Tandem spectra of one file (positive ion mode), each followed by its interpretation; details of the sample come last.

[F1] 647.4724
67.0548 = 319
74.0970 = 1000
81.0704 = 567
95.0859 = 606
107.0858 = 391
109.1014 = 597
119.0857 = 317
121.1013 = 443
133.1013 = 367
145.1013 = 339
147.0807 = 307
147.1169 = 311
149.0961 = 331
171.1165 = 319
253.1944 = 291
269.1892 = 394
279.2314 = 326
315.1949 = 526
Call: Low-mass fragments fit 119.0857 C9H11+, 109.1014 C8H13+, 107.0858 C8H11+, 95.0859 C7H11+, 81.0704 C6H9+, 74.0970 C4H12N+. Observed at 7.9 min.

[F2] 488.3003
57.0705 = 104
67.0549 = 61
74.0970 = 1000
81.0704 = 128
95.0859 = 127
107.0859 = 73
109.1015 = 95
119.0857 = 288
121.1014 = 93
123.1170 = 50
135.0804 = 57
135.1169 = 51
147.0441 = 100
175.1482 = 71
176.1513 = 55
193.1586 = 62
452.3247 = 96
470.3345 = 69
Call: Ion formula probably C28H42NO6+. Observed at 7.9 min.
Annotated peaks: m/z 57.0705 C4H9+ | m/z 67.0549 C5H7+ | m/z 81.0704 C6H9+ | m/z 95.0859 C7H11+ | m/z 107.0859 C8H11+ | m/z 109.1015 C8H13+ | m/z 119.0857 C9H11+ | m/z 135.0804 C9H11O+ | m/z 147.0441 C9H7O2+ | m/z 175.1482 C13H19+ | m/z 193.1586 C13H21O+

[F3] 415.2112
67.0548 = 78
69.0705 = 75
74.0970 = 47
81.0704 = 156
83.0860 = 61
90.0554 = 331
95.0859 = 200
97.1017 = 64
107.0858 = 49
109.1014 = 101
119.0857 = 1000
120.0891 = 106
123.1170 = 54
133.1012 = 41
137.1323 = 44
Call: C24H31O6+; most likely C24H30O6 as [M+H]+. No structure assigned. Observed at 7.9 min.
Annotated peaks: m/z 67.0548 C5H7+ | m/z 69.0705 C5H9+ | m/z 81.0704 C6H9+ | m/z 83.0860 C6H11+ | m/z 95.0859 C7H11+ | m/z 97.1017 C7H13+ | m/z 107.0858 C8H11+ | m/z 109.1014 C8H13+ | m/z 119.0857 C9H11+ | m/z 137.1323 C10H17+

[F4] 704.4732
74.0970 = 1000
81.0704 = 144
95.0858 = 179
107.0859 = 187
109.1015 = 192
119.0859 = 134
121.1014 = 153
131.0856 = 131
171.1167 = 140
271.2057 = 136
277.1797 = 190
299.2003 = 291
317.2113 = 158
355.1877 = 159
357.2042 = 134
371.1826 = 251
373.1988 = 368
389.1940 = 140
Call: Low-mass fragments fit 119.0859 C9H11+, 109.1015 C8H13+, 107.0859 C8H11+, 95.0858 C7H11+, 81.0704 C6H9+. Observed at 7.9 min.

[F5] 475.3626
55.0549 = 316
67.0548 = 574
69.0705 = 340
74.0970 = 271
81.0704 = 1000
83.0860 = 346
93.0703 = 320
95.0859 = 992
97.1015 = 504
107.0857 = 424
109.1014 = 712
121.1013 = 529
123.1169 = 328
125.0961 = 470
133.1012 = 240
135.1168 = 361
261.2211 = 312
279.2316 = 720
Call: Low-mass fragments fit 125.0961 C8H13O+, 109.1014 C8H13+, 107.0857 C8H11+, 97.1015 C7H13+, 95.0859 C7H11+, 93.0703 C7H9+, 83.0860 C6H11+, 81.0704 C6H9+, 74.0970 C4H12N+. Observed at 7.9 min.

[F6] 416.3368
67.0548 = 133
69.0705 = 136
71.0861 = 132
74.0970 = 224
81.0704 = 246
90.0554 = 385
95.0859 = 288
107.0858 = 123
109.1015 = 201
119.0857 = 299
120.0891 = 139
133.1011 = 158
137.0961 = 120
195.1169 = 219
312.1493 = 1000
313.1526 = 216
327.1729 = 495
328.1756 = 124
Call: Ion formula probably C23H46NO5+. This scan alone may not settle the call. Observed at 8.0 min.
Annotated peaks: m/z 67.0548 C5H7+ | m/z 69.0705 C5H9+ | m/z 71.0861 C5H11+ | m/z 81.0704 C6H9+ | m/z 95.0859 C7H11+ | m/z 107.0858 C8H11+ | m/z 109.1015 C8H13+ | m/z 119.0857 C9H11+ | m/z 137.0961 C9H13O+ | m/z 195.1169 C15H15+

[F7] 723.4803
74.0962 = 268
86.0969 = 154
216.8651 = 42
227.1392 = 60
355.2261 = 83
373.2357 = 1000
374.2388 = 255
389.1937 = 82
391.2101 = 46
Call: Low-mass fragments fit 86.0969 C5H12N+, 74.0962 C4H12N+. Observed at 8.0 min.

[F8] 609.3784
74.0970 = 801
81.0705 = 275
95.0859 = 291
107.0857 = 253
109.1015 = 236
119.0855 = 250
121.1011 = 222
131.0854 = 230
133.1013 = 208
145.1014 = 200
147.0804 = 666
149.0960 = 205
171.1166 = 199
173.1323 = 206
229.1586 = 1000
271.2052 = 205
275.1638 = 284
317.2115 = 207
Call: Low-mass fragments fit 119.0855 C9H11+, 109.1015 C8H13+, 107.0857 C8H11+, 95.0859 C7H11+, 81.0705 C6H9+, 74.0970 C4H12N+. Observed at 8.0 min.

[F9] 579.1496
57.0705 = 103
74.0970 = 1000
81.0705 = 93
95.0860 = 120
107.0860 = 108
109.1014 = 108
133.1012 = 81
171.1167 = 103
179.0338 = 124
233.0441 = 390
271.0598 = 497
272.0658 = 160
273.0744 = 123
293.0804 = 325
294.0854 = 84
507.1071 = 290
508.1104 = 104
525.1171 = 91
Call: Low-mass fragments fit 109.1014 C8H13+, 107.0860 C8H11+, 95.0860 C7H11+, 74.0970 C4H12N+. Observed at 8.0 min.

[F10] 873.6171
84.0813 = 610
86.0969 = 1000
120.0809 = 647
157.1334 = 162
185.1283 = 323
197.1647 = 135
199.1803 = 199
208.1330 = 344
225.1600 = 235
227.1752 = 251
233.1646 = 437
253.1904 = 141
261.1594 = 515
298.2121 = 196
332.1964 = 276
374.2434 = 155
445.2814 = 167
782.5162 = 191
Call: Low-mass fragments fit 157.1334 C8H17N2O+, 120.0809 C8H10N+, 86.0969 C5H12N+, 84.0813 C5H10N+. Observed at 8.0 min.

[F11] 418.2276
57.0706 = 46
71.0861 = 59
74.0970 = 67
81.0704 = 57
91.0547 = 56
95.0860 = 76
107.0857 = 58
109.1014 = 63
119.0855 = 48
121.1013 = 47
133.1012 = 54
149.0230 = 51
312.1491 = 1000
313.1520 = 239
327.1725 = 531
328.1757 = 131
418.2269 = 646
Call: Tentative formulas, best first: C29H28N3+ (score 0.52, explains 75%). Assuming C29H28N3+: fragment formulas: 312.1491 C21H18N3+, 119.0855 C9H11+, 109.1014 C8H13+, 107.0857 C8H11+, 95.0860 C7H11+, 91.0547 C7H7+, 81.0704 C6H9+, 74.0970 C4H12N+, 71.0861 C5H11+, 57.0706 C4H9+. Observed at 8.0 min.

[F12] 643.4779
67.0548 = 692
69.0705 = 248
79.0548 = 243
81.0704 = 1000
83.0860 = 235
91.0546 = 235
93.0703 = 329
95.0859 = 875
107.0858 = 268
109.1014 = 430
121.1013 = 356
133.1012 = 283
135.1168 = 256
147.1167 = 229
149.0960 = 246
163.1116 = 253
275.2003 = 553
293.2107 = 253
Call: Low-mass fragments fit 163.1116 C11H15O+, 109.1014 C8H13+, 107.0858 C8H11+, 95.0859 C7H11+, 93.0703 C7H9+, 91.0546 C7H7+, 83.0860 C6H11+, 81.0704 C6H9+, 79.0548 C6H7+. Observed at 8.1 min.

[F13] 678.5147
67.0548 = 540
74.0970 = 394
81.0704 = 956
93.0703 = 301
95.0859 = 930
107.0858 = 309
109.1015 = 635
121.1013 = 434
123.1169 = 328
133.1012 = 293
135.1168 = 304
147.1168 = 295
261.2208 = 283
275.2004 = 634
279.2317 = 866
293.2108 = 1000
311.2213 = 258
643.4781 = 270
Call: Losses from the precursor: H2O + NH3 to 643.4781. Tentative formulas, best first: C36H72NO10+ (score 0.77, explains 87%). Assuming C36H72NO10+: assigned ions: 643.4781 C36H67O9+, 311.2213 C18H31O4+, 293.2108 C18H29O3+, 279.2317 C18H31O2+, 275.2004 C18H27O2+, 261.2208 C18H29O+, 109.1015 C8H13+, 107.0858 C8H11+, 95.0859 C7H11+, 93.0703 C7H9+, 81.0704 C6H9+, 67.0548 C5H7+. Observed at 8.1 min.

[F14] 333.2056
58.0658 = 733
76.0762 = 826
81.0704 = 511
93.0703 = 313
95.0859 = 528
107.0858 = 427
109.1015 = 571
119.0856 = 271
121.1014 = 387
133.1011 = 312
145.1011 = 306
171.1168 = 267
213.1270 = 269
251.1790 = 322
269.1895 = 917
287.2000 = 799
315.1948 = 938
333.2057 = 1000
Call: C20H29O4+; most likely C20H28O4 as [M+H]+. No structure assigned. Observed at 8.1 min.
Annotated peaks: m/z 81.0704 C6H9+ | m/z 93.0703 C7H9+ | m/z 95.0859 C7H11+ | m/z 107.0858 C8H11+ | m/z 109.1015 C8H13+ | m/z 119.0856 C9H11+ | m/z 213.1270 C15H17O+ (loss of C5H12O3) | m/z 251.1790 C19H23+ (loss of CH6O4) | m/z 269.1895 C19H25O+ (loss of CH2O2 + H2O) | m/z 287.2000 C19H27O2+ (loss of CH2O2) | m/z 333.2057 C20H29O4+ (precursor)

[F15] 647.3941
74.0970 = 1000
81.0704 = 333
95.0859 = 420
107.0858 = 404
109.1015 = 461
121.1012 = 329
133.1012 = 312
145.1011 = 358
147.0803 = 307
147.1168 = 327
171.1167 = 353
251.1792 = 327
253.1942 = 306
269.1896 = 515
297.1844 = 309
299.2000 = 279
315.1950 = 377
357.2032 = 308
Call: Low-mass fragments fit 147.0803 C10H11O+, 109.1015 C8H13+, 107.0858 C8H11+, 95.0859 C7H11+, 81.0704 C6H9+, 74.0970 C4H12N+. Observed at 8.1 min.

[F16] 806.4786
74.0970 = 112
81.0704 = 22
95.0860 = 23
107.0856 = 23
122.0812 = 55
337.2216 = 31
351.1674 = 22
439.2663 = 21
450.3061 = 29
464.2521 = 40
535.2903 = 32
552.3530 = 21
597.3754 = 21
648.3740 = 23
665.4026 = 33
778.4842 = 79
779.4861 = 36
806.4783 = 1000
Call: Losses from the precursor: CO to 778.4842. Low-mass fragments fit 122.0812 C4H12NO3+, 107.0856 C8H11+, 95.0860 C7H11+, 81.0704 C6H9+. Observed at 8.2 min.

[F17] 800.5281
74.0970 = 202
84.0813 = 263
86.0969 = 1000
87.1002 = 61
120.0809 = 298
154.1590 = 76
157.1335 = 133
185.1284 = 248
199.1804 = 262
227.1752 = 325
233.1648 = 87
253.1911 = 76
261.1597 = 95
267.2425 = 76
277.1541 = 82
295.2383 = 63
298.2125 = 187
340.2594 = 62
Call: Ion formula probably C42H70N7O8+. Observed at 8.2 min.
Annotated peaks: m/z 74.0970 C4H12N+ | m/z 84.0813 C5H10N+ | m/z 86.0969 C5H12N+ | m/z 120.0809 C8H10N+ | m/z 154.1590 C10H20N+ | m/z 157.1335 C8H17N2O+ | m/z 185.1284 C9H17N2O2+ | m/z 199.1804 C11H23N2O+ | m/z 227.1752 C12H23N2O2+ | m/z 233.1648 C14H21N2O+ | m/z 253.1911 C14H25N2O2+ | m/z 261.1597 C15H21N2O2+ | m/z 267.2425 C16H31N2O+ | m/z 295.2383 C17H31N2O2+ | m/z 298.2125 C15H28N3O3+ | m/z 340.2594 C18H34N3O3+

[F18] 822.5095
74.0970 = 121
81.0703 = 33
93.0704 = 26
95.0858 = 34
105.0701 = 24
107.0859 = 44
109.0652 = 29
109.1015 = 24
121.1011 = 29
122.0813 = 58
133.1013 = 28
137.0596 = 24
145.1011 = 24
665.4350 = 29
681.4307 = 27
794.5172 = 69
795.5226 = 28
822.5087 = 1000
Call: Ion formula probably C42H69N7NaO8+. This ion alone may not settle the call. Observed at 8.2 min.
Annotated peaks: m/z 74.0970 C4H12N+ | m/z 81.0703 C6H9+ | m/z 93.0704 C7H9+ | m/z 95.0858 C7H11+ | m/z 105.0701 C8H9+ | m/z 107.0859 C8H11+ | m/z 109.0652 C7H9O+ | m/z 109.1015 C8H13+ | m/z 122.0813 C4H12NO3+ | m/z 137.0596 C8H9O2+ | m/z 681.4307 C35H58N6NaO6+ (loss of C7H11NO2) | m/z 794.5172 C41H69N7NaO7+ (loss of CO) | m/z 822.5087 C42H69N7NaO8+ (precursor)

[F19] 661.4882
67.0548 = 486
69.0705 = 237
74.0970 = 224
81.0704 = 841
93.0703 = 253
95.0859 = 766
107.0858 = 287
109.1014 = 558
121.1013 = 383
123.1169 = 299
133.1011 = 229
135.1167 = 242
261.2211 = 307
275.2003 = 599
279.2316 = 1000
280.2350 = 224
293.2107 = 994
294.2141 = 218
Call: Low-mass fragments fit 109.1014 C8H13+, 107.0858 C8H11+, 95.0859 C7H11+, 93.0703 C7H9+, 81.0704 C6H9+, 74.0970 C4H12N+. Observed at 8.2 min.

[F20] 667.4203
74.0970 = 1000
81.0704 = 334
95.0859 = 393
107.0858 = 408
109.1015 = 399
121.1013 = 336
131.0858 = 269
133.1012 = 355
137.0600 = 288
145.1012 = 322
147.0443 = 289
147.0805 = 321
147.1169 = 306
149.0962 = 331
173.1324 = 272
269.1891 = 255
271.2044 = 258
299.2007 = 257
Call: Low-mass fragments fit 137.0600 C8H9O2+, 109.1015 C8H13+, 107.0858 C8H11+, 95.0859 C7H11+, 81.0704 C6H9+, 74.0970 C4H12N+. Observed at 8.2 min.

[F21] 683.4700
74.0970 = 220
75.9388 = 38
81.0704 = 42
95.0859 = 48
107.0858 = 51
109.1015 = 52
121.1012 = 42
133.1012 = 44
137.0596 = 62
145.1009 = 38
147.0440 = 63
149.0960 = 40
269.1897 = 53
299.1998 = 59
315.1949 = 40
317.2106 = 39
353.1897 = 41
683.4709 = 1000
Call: Low-mass fragments fit 109.1015 C8H13+, 107.0858 C8H11+, 95.0859 C7H11+, 81.0704 C6H9+, 74.0970 C4H12N+. Observed at 8.2 min.

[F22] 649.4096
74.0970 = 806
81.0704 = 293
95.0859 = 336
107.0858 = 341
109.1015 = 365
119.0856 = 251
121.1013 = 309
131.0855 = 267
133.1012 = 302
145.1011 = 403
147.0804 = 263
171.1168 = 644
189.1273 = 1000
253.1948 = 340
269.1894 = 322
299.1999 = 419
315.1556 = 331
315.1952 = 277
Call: Low-mass fragments fit 147.0804 C10H11O+, 119.0856 C9H11+, 109.1015 C8H13+, 107.0858 C8H11+, 95.0859 C7H11+, 81.0704 C6H9+, 74.0970 C4H12N+. Observed at 8.3 min.

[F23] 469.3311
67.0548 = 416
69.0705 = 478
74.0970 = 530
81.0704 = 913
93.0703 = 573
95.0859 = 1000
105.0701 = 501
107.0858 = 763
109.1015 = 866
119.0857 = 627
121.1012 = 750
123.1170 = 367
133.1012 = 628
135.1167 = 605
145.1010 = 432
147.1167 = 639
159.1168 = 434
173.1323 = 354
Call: The ion is C30H45O4+. Class: Prenol lipids. This scan alone may not settle the call. Observed at 8.3 min.
Annotated peaks: m/z 67.0548 C5H7+ | m/z 69.0705 C5H9+ | m/z 81.0704 C6H9+ | m/z 93.0703 C7H9+ | m/z 95.0859 C7H11+ | m/z 105.0701 C8H9+ | m/z 107.0858 C8H11+ | m/z 109.1015 C8H13+ | m/z 119.0857 C9H11+

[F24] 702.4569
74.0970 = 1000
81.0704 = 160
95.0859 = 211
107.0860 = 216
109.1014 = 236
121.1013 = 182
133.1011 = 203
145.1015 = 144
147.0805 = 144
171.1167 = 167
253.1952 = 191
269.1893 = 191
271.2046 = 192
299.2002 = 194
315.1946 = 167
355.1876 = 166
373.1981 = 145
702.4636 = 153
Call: Ion formula probably C40H64NO9+. This ion alone may not settle the call. Observed at 8.3 min.
Annotated peaks: m/z 74.0970 C4H12N+ | m/z 81.0704 C6H9+ | m/z 95.0859 C7H11+ | m/z 107.0860 C8H11+ | m/z 109.1014 C8H13+ | m/z 147.0805 C10H11O+ | m/z 253.1952 C19H25+ | m/z 299.2002 C20H27O2+ | m/z 702.4636 C40H64NO9+ (precursor)

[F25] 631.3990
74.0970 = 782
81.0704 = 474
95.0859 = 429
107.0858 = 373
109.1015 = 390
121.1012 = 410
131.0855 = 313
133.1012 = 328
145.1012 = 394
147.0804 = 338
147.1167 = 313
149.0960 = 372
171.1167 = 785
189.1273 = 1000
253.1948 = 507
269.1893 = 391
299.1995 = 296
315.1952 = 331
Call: Low-mass fragments fit 109.1015 C8H13+, 107.0858 C8H11+, 95.0859 C7H11+, 81.0704 C6H9+, 74.0970 C4H12N+. Observed at 8.3 min.

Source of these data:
Source given for the study: environmental samples
Acquired on: Q Exactive HF
Preparation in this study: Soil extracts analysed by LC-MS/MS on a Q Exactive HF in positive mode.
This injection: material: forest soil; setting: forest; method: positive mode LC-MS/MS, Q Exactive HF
Dataset: Tuebingen Forest Soil Meta-Metabolome
Tags: Soil, Meta-Metabolome
